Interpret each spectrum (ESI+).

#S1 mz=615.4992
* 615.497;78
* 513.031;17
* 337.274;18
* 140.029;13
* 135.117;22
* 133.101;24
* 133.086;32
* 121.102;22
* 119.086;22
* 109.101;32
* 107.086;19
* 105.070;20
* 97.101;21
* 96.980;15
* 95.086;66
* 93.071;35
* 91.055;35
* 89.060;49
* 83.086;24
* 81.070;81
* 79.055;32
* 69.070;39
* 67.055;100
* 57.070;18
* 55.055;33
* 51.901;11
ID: C39H67O5+; most likely C39H66O5 as [M+H]+. No structure assigned. Class: Glycerolipids. Energy setting: 27.5.

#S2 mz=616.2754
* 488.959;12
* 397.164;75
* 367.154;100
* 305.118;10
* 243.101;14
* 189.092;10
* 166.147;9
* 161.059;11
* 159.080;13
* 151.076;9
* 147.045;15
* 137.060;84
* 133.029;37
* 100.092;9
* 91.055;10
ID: Small ions: 151.076 C9H11O2+, 91.055 C7H7+. Energy setting: 27.5.

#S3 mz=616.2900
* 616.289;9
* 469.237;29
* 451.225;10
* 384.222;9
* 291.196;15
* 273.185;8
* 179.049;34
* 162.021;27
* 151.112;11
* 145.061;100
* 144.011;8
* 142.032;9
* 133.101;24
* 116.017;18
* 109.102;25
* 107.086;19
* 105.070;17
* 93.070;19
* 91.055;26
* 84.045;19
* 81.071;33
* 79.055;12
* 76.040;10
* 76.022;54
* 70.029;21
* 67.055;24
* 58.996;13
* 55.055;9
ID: Small ions: 145.061 C5H9N2O3+, 133.101 C10H13+, 109.102 C8H13+, 93.070 C7H9+, 91.055 C7H7+. Commonly read as 91.055 (benzyl or tropylium), though other structures fit. Energy setting: 27.5.

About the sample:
Study organism: Ginkgo biloba
Mass spectrometer: Q Exactive
Study: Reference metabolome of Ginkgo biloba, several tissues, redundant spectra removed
